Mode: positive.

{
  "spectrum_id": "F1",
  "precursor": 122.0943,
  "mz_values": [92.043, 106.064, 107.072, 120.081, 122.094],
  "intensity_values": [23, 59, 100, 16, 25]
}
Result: Tentatively N,N-Dimethylaniline, CN(C)c1ccccc1 (C8H11N, [M+H]+). Class: Pyridines and derivatives. Elutes at 7.8 min.
Assigned peaks: 106.064: C7H8N+ (CH4 lost)
Possible structures for C8H11N [M+H]+ (probability): N,N-Dimethylaniline, CN(C)c1ccccc1 (0.58); 2,4,6-Trimethylpyridine, Cc1cc(C)nc(C)c1 (0.05); other (0.37)

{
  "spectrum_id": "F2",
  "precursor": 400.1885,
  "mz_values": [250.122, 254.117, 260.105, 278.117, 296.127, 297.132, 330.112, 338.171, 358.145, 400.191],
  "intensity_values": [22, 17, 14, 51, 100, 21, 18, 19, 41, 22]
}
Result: Reads as metal adduct ion. Elutes at 7.2 min.

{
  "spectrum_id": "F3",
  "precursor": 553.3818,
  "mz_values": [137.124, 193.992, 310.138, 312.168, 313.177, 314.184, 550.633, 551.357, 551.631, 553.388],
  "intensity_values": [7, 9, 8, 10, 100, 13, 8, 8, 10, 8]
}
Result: [M+Na]+ of C33H54O5; a weak lead is vitamin e succinate, Cc1c(C)c2c(c(C)c1OC(=O)CCC(=O)O)CCC(C)(CCCC(C)CCCC(C)CCCC(C)C)O2 or something close to it. This scan alone may not settle the call. Elutes at 7.0 min.
Possible structures for C33H54O5 [M+Na]+ (probability): vitamin e succinate, Cc1c(C)c2c(c(C)c1OC(=O)CCC(=O)O)CCC(C)(CCCC(C)CCCC(C)CCCC(C)C)O2 (0.51); other (0.49)

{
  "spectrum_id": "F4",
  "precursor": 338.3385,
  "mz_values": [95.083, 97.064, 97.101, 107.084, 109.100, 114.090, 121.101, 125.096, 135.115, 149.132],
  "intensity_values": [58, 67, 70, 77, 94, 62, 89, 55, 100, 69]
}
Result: Ion C22H44NO+, likely [M+H]+ of C22H43NO; structure open. Elutes at 8.3 min.
Assigned peaks: 97.064: C6H9O+; 97.101: C7H13+; 107.084: C8H11+; 109.100: C8H13+; 114.090: C6H12NO+; 121.101: C9H13+; 125.096: C8H13O+; 135.115: C10H15+; 149.132: C11H17+

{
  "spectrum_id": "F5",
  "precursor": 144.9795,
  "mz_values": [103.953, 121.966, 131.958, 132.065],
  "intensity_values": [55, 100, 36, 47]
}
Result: Reads as inorganic or metal-containing ion. This scan alone may not settle the call. Elutes at 7.7 min.

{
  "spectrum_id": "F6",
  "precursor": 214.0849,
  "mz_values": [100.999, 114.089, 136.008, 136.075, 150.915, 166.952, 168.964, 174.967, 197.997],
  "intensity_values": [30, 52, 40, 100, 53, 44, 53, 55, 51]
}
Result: Ion formula probably C11H13NNaO2+. Another ion of the same compound would help confirm this. Some main peaks are unassigned, so the spectrum may be mixed. Elutes at 1.5 min.

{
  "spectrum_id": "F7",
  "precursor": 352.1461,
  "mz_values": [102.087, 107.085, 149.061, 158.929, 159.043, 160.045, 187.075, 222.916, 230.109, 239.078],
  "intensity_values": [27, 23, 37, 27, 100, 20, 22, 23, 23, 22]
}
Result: [M+Na]+ of C20H24ClNO; a weak lead is cloperastine, Clc1ccc(C(OCCN2CCCCC2)c2ccccc2)cc1 or something close to it. Another ion of the same compound would help confirm this. Elutes at 3.4 min.

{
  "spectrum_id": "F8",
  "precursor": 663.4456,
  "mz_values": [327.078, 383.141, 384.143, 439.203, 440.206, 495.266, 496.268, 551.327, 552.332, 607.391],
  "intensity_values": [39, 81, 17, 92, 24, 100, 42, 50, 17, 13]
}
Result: [M+H]+ of C42H63O4P, probably Tris(2,4-di-tert-butylphenyl)phosphate, CC(C)(C)c1ccc(OP(=O)(Oc2ccc(C(C)(C)C)cc2C(C)(C)C)Oc2ccc(C(C)(C)C)cc2C(C)(C)C)c(C(C)(C)C)c1. Elutes at 8.3 min.
Assigned peaks: 383.141: C22H24O4P+; 439.203: C26H32O4P+; 495.266: C30H40O4P+; 551.327: C34H48O4P+; 607.391: C38H56O4P+ (C4H8 lost)
Possible structures for C42H63O4P [M+H]+ (probability): Tris(2,4-di-tert-butylphenyl)phosphate, CC(C)(C)c1ccc(OP(=O)(Oc2ccc(C(C)(C)C)cc2C(C)(C)C)Oc2ccc(C(C)(C)C)cc2C(C)(C)C)c(C(C)(C)C)c1 (0.83); other (0.17)

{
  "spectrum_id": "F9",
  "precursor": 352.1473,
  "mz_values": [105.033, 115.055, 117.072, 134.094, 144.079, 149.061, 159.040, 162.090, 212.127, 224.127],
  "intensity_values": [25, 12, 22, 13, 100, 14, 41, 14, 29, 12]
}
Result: Tentatively cloperastine, Clc1ccc(C(OCCN2CCCCC2)c2ccccc2)cc1 (C20H24ClNO, [M+Na]+). Another ion of the same compound would help confirm this. Elutes at 3.5 min.
Assigned peaks: 105.033: C7H5O+; 115.055: C9H7+; 162.090: C10H12NO+

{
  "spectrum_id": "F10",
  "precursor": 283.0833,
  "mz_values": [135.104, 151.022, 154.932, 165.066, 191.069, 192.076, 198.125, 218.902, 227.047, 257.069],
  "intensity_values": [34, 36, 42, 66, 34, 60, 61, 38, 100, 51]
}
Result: Ion formula probably C12H12N4NaO3+. Another ion of the same compound would help confirm this. Elutes at 3.5 min.

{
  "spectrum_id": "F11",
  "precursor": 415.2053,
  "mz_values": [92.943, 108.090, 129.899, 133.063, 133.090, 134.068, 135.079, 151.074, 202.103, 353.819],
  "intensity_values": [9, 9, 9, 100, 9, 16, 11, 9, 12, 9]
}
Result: Ion formula probably C26H27N2O3+. This scan alone may not settle the call. Elutes at 5.7 min.
Assigned peaks: 133.063: C9H9O+; 135.079: C9H11O+; 151.074: C9H11O2+

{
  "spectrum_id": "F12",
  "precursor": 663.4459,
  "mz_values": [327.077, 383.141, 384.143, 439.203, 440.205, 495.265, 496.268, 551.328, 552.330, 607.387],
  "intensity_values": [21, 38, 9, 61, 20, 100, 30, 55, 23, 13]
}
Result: [M+H]+ of C42H63O4P, probably Tris(2,4-di-tert-butylphenyl)phosphate, CC(C)(C)c1ccc(OP(=O)(Oc2ccc(C(C)(C)C)cc2C(C)(C)C)Oc2ccc(C(C)(C)C)cc2C(C)(C)C)c(C(C)(C)C)c1. Elutes at 8.3 min.
Assigned peaks: 383.141: C22H24O4P+; 439.203: C26H32O4P+; 495.265: C30H40O4P+; 551.328: C34H48O4P+; 607.387: C38H56O4P+ (C4H8 lost)
Possible structures for C42H63O4P [M+H]+ (probability): Tris(2,4-di-tert-butylphenyl)phosphate, CC(C)(C)c1ccc(OP(=O)(Oc2ccc(C(C)(C)C)cc2C(C)(C)C)Oc2ccc(C(C)(C)C)cc2C(C)(C)C)c(C(C)(C)C)c1 (0.84); other (0.16)

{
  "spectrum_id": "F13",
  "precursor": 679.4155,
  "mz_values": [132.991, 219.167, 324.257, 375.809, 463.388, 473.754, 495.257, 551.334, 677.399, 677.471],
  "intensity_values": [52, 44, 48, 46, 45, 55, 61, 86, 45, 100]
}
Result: Ion formula probably C39H60NaO8+. Another ion of the same compound would help confirm this. Elutes at 7.0 min.

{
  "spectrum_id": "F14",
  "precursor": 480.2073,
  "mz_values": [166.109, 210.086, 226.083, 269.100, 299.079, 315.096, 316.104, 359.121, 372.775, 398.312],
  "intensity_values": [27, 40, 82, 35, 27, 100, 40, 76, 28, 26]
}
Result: Tentatively Nicardipine, COC(=O)C1=C(C)NC(C)=C(C(=O)OCCN(C)Cc2ccccc2)C1c1cccc([N+](=O)[O-])c1 (C26H29N3O6, [M+H]+). Elutes at 4.3 min.
Assigned peaks: 210.086: C9H12N3O3+; 226.083: C9H12N3O4+; 269.100: C13H17O6+; 315.096: C16H15N2O5+; 359.121: C18H19N2O6+
Possible structures for C26H29N3O6 [M+H]+ (probability): Nicardipine, COC(=O)C1=C(C)NC(C)=C(C(=O)OCCN(C)Cc2ccccc2)C1c1cccc([N+](=O)[O-])c1 (0.58); other (0.42)

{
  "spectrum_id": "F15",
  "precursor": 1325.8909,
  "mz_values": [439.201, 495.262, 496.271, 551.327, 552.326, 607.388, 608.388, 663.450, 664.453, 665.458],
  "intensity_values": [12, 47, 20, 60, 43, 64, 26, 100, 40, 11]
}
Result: Ion formula probably C84H127O8P2+. Another ion of the same compound would help confirm this. Some main peaks are unassigned, so the spectrum may be mixed. Elutes at 8.4 min.

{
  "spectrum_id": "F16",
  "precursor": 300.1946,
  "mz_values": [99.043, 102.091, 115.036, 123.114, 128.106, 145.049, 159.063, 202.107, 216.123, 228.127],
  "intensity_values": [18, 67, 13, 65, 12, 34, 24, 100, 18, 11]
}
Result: Reads as magnesium adduct ion (MgC12H31NO4Na+). Elutes at 3.1 min.

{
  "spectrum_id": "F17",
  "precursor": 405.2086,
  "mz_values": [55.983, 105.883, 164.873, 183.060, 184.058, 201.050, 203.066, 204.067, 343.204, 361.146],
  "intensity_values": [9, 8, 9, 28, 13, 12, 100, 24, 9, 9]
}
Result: Tentatively flunarizine, Fc1ccc(C(c2ccc(F)cc2)N2CCN(CC=Cc3ccccc3)CC2)cc1 (C26H26F2N2, [M+H]+). Elutes at 4.8 min.
Assigned peaks: 183.060: C13H8F+; 201.050: C13H7F2+; 203.066: C13H9F2+; 361.146: C23H19F2N2+ (C3H8 lost)
Possible structures for C26H26F2N2 [M+H]+ (probability): flunarizine, Fc1ccc(C(c2ccc(F)cc2)N2CCN(CC=Cc3ccccc3)CC2)cc1 (0.58); other (0.42)

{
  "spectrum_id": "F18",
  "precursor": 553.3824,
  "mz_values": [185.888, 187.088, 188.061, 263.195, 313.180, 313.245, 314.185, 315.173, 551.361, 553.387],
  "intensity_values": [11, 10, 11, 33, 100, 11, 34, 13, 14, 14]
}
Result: [M+Na]+ of C33H54O5; a weak lead is vitamin e succinate, Cc1c(C)c2c(c(C)c1OC(=O)CCC(=O)O)CCC(C)(CCCC(C)CCCC(C)CCCC(C)C)O2 or something close to it. This scan alone may not settle the call. Elutes at 7.0 min.
Assigned peaks: 263.195: C15H28NaO2+; 553.387: C33H54NaO5+ (precursor)
Possible structures for C33H54O5 [M+Na]+ (probability): vitamin e succinate, Cc1c(C)c2c(c(C)c1OC(=O)CCC(=O)O)CCC(C)(CCCC(C)CCCC(C)CCCC(C)C)O2 (0.33); other (0.67)

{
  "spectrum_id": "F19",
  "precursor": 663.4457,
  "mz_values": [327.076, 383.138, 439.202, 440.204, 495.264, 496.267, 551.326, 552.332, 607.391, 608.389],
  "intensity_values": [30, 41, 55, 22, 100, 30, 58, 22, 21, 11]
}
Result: [M+H]+ of C42H63O4P, probably Tris(2,4-di-tert-butylphenyl)phosphate, CC(C)(C)c1ccc(OP(=O)(Oc2ccc(C(C)(C)C)cc2C(C)(C)C)Oc2ccc(C(C)(C)C)cc2C(C)(C)C)c(C(C)(C)C)c1. Class: Organic phosphoric acids and derivatives. Elutes at 8.2 min.
Assigned peaks: 383.138: C22H24O4P+; 439.202: C26H32O4P+; 495.264: C30H40O4P+; 551.326: C34H48O4P+; 607.391: C38H56O4P+ (C4H8 lost)
Possible structures for C42H63O4P [M+H]+ (probability): Tris(2,4-di-tert-butylphenyl)phosphate, CC(C)(C)c1ccc(OP(=O)(Oc2ccc(C(C)(C)C)cc2C(C)(C)C)Oc2ccc(C(C)(C)C)cc2C(C)(C)C)c(C(C)(C)C)c1 (0.82); other (0.18)

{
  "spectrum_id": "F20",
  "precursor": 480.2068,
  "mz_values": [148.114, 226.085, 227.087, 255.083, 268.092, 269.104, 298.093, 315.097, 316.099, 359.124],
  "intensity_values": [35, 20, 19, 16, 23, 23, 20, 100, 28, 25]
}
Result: Tentatively Nicardipine, COC(=O)C1=C(C)NC(C)=C(C(=O)OCCN(C)Cc2ccccc2)C1c1cccc([N+](=O)[O-])c1 (C26H29N3O6, [M+H]+). Elutes at 4.3 min.
Assigned peaks: 226.085: C14H12NO2+; 227.087: C18H11+; 255.083: C12H15O6+; 268.092: C11H14N3O5+
Possible structures for C26H29N3O6 [M+H]+ (probability): Nicardipine, COC(=O)C1=C(C)NC(C)=C(C(=O)OCCN(C)Cc2ccccc2)C1c1cccc([N+](=O)[O-])c1 (0.58); other (0.42)

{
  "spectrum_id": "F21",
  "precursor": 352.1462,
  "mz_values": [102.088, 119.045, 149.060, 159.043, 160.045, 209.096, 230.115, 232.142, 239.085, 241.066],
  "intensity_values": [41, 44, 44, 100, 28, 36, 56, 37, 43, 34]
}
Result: Ion formula probably C20H24ClNNaO+. Another ion of the same compound would help confirm this. Elutes at 3.4 min.

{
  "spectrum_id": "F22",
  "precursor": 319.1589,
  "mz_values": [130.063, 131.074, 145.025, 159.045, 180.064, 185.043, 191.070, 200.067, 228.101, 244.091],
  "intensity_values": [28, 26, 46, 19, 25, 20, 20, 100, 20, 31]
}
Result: Tentatively Fluvoxamine, COCCCCC(=NOCCN)c1ccc(C(F)(F)F)cc1 (C15H21F3N2O2, [M+H]+). Elutes at 4.2 min.
Assigned peaks: 130.063: C9H8N+; 145.025: C7H4F3+; 159.045: C10H7O2+; 180.064: C7H9F3NO+; 200.067: C10H9F3N+; 228.101: C12H13F3N+ (C3H9NO2 lost); 244.091: C12H13F3NO+ (C3H9NO lost)
Possible structures for C15H21F3N2O2 [M+H]+ (probability): Fluvoxamine, COCCCCC(=NOCCN)c1ccc(C(F)(F)F)cc1 (0.58); other (0.42)

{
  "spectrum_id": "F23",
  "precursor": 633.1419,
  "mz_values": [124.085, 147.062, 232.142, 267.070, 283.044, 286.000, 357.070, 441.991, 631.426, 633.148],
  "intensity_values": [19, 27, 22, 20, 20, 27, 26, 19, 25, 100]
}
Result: Ion formula probably C27H30NaO16+. Another ion of the same compound would help confirm this. Elutes at 7.7 min.

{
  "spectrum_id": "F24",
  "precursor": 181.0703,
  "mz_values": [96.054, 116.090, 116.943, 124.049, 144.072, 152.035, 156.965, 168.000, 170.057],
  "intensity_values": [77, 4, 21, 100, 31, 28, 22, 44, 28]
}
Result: Tentatively Theophylline, Cn1c(=O)c2[nH]cnc2n(C)c1=O (C7H8N4O2, [M+H]+). Elutes at 2.7 min.
Assigned peaks: 96.054: C4H6N3+ (C3H3NO2 lost); 124.049: C5H6N3O+ (C2H3NO lost)

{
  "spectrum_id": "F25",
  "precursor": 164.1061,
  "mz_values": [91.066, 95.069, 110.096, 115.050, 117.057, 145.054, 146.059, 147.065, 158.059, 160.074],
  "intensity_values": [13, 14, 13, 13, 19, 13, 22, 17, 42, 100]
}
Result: Ion formula probably C10H14NO+. This scan alone may not settle the call. Some main peaks are unassigned, so the spectrum may be mixed. Elutes at 3.2 min.

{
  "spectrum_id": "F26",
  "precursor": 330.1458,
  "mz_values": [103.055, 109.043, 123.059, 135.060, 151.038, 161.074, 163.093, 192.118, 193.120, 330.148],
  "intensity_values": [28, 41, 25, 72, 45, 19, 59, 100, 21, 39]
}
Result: Tentatively Paroxetine, Fc1ccc(C2CCNCC2COc2ccc3c(c2)OCO3)cc1 (C19H20FNO3, [M+H]+). Elutes at 4.1 min.
Assigned peaks: 109.043: C7H6F+; 123.059: C8H8F+; 135.060: C9H8F+; 151.038: C8H7O3+; 161.074: C11H10F+; 163.093: C11H12F+; 192.118: C12H15FN+; 330.148: C19H21FNO3+ (precursor)
Possible structures for C19H20FNO3 [M+H]+ (probability): Paroxetine, Fc1ccc(C2CCNCC2COc2ccc3c(c2)OCO3)cc1 (0.58); other (0.42)

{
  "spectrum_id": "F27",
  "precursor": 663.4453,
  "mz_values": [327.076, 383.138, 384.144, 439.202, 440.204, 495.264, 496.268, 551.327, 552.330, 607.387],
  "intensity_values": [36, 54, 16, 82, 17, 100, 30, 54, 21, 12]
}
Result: [M+H]+ of C42H63O4P, probably Tris(2,4-di-tert-butylphenyl)phosphate, CC(C)(C)c1ccc(OP(=O)(Oc2ccc(C(C)(C)C)cc2C(C)(C)C)Oc2ccc(C(C)(C)C)cc2C(C)(C)C)c(C(C)(C)C)c1. Elutes at 8.2 min.
Assigned peaks: 383.138: C22H24O4P+; 439.202: C26H32O4P+; 495.264: C30H40O4P+; 551.327: C34H48O4P+; 607.387: C38H56O4P+ (C4H8 lost)
Possible structures for C42H63O4P [M+H]+ (probability): Tris(2,4-di-tert-butylphenyl)phosphate, CC(C)(C)c1ccc(OP(=O)(Oc2ccc(C(C)(C)C)cc2C(C)(C)C)Oc2ccc(C(C)(C)C)cc2C(C)(C)C)c(C(C)(C)C)c1 (0.82); other (0.18)

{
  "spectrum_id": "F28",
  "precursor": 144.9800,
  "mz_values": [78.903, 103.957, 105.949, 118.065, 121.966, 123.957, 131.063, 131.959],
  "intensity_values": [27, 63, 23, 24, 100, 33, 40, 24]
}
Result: Reads as inorganic or metal-containing ion. Elutes at 8.3 min.

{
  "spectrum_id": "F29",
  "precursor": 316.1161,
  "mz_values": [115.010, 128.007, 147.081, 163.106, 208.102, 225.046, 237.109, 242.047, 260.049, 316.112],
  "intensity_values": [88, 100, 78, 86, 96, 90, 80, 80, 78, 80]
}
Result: Ion formula probably C19H19NNaS+. Another ion of the same compound would help confirm this. Some main peaks are unassigned, so the spectrum may be mixed. Elutes at 4.3 min.

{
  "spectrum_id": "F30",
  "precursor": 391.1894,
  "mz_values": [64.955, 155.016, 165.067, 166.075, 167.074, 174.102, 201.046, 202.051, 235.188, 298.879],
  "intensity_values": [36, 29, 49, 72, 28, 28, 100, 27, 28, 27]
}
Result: [M+H]+ of C25H27ClN2; a weak lead is Meclizine, Cc1cccc(CN2CCN(C(c3ccccc3)c3ccc(Cl)cc3)CC2)c1 or something close to it. Some main peaks are unassigned, so the spectrum may be mixed. Elutes at 4.9 min.

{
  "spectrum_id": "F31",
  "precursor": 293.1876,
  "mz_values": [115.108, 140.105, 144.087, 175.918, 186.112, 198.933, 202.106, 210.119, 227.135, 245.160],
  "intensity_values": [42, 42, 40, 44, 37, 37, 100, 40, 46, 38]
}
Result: Ion formula probably C16H25N2O3+. This scan alone may not settle the call. Some main peaks are unassigned, so the spectrum may be mixed. Elutes at 2.9 min.

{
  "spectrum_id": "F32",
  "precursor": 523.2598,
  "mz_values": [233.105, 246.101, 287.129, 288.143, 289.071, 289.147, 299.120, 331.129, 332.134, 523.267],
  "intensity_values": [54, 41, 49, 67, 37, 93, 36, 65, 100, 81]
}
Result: [M+H]+ of C27H34N6O5; a weak lead is COc1cc2nc(N3CCN(C(=O)OCc4ccccc4)C(C(=O)NC(C)(C)C)C3)nc(N)c2cc1OC or something close to it. Elutes at 4.3 min.
Assigned peaks: 246.101: C16H12N3+; 288.143: C14H18N5O2+; 289.071: C16H9N4O2+; 299.120: C20H15N2O+; 332.134: C15H18N5O4+; 523.267: C27H35N6O5+ (precursor)
Possible structures for C27H34N6O5 [M+H]+ (probability): COc1cc2nc(N3CCN(C(=O)OCc4ccccc4)C(C(=O)NC(C)(C)C)C3)nc(N)c2cc1OC (0.34); other (0.66)

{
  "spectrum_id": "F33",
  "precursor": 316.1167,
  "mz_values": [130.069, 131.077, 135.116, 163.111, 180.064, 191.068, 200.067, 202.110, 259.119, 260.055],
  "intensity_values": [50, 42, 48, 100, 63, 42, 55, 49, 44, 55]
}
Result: Ion formula probably C19H19NNaS+. Another ion of the same compound would help confirm this. Some main peaks are unassigned, so the spectrum may be mixed. Elutes at 4.1 min.

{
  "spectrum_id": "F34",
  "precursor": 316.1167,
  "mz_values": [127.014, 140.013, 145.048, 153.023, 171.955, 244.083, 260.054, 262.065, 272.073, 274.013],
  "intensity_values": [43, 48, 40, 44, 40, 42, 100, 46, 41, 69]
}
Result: Ion formula probably C19H19NNaS+. Another ion of the same compound would help confirm this. Some main peaks are unassigned, so the spectrum may be mixed. Elutes at 3.2 min.

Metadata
Acquired on: maXis
Preparation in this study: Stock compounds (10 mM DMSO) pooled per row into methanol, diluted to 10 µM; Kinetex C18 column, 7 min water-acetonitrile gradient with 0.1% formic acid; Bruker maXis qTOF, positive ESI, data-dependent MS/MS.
Run type: standard
Extract: methanol
Dose: 10 µM
Title: NIH Pharmacologically Active Library
MassIVE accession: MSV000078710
